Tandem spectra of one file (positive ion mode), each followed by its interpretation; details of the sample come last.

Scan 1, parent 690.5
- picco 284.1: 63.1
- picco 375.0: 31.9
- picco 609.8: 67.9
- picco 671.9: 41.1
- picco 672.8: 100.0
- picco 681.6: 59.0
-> Likely inorganic or metal-containing ion. Elutes at 2069 s. Energy setting: 35.

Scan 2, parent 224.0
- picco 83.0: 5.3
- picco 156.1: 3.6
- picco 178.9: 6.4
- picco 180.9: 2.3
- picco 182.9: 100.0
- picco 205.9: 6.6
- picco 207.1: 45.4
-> Likely inorganic or metal-containing ion. The spectrum may be mixed. Elutes at 2079 s. Energy setting: 35.

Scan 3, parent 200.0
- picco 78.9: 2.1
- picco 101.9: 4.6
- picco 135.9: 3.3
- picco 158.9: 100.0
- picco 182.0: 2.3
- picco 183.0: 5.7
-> Likely inorganic or metal-containing ion. Elutes at 2127 s. Energy setting: 35.

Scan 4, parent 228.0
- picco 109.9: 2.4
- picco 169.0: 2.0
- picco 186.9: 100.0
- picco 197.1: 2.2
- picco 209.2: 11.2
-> Likely inorganic or metal-containing ion. Elutes at 2131 s. Energy setting: 35.

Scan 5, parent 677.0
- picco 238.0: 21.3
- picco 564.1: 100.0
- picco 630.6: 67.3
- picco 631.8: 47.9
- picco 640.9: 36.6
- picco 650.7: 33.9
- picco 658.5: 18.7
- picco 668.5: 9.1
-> Likely inorganic or metal-containing ion. Elutes at 2134 s. Energy setting: 35.

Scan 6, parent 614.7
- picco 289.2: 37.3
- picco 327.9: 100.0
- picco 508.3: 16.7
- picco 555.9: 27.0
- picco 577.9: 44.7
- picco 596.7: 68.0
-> Likely inorganic or metal-containing ion. Elutes at 2146 s. Energy setting: 35.

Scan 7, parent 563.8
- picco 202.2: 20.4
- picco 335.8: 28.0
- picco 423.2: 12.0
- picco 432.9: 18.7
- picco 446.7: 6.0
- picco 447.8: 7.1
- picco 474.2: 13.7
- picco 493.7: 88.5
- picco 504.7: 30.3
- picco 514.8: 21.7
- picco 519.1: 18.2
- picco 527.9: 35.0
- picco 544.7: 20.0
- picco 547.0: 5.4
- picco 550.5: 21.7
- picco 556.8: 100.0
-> Likely inorganic or metal-containing ion. Elutes at 2147 s. Energy setting: 35.

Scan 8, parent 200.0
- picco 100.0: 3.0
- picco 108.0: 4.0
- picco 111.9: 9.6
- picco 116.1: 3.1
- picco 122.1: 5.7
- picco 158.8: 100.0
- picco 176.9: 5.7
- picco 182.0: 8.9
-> Likely inorganic or metal-containing ion. Elutes at 2166 s. Energy setting: 35.

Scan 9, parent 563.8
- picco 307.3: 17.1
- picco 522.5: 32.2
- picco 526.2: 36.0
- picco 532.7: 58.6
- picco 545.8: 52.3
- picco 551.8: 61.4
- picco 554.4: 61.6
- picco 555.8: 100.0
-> Likely inorganic or metal-containing ion. Elutes at 2167 s. Energy setting: 35.

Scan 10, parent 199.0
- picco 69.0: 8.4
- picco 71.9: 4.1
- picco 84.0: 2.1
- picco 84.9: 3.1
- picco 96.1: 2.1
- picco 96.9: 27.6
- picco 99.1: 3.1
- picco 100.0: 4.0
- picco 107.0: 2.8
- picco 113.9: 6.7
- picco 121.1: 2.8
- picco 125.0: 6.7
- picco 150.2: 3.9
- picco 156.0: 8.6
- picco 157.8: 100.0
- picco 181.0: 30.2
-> Likely inorganic or metal-containing ion. Elutes at 2176 s. Energy setting: 35.

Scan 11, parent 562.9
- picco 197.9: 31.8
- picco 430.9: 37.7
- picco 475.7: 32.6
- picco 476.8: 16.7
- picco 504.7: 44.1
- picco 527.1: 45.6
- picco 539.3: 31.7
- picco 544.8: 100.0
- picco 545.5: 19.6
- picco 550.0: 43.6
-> Likely inorganic or metal-containing ion. Elutes at 2183 s. Energy setting: 35.

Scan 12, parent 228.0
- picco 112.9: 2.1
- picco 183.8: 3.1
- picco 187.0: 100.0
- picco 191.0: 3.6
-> Likely inorganic or metal-containing ion. Elutes at 2190 s. Energy setting: 35.

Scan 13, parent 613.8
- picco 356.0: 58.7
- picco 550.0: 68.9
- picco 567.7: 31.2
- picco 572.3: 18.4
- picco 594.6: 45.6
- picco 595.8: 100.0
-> Likely inorganic or metal-containing ion. The spectrum may be mixed. Elutes at 2204 s. Energy setting: 35.

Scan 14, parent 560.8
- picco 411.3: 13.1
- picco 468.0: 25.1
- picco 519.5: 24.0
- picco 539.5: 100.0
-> Likely inorganic or metal-containing ion. The spectrum may be mixed. Elutes at 2207 s. Energy setting: 35.

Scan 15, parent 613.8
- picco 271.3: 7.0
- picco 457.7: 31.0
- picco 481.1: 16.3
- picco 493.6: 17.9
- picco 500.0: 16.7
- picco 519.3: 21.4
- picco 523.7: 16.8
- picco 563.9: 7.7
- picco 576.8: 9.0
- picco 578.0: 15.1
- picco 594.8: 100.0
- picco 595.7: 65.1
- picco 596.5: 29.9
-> Likely inorganic or metal-containing ion. The spectrum may be mixed. Elutes at 2213 s. Energy setting: 35.

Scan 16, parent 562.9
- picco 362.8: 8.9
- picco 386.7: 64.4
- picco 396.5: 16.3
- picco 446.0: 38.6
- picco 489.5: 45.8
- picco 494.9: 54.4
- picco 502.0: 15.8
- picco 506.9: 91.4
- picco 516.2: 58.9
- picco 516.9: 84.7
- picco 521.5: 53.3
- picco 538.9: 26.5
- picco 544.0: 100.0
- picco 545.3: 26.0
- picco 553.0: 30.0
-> Likely inorganic or metal-containing ion. Elutes at 2231 s. Energy setting: 35.

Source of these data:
Instrument: LTQ-FT (Thermo Fisher Scientific)
Sample metadata: a blank or control run
Study: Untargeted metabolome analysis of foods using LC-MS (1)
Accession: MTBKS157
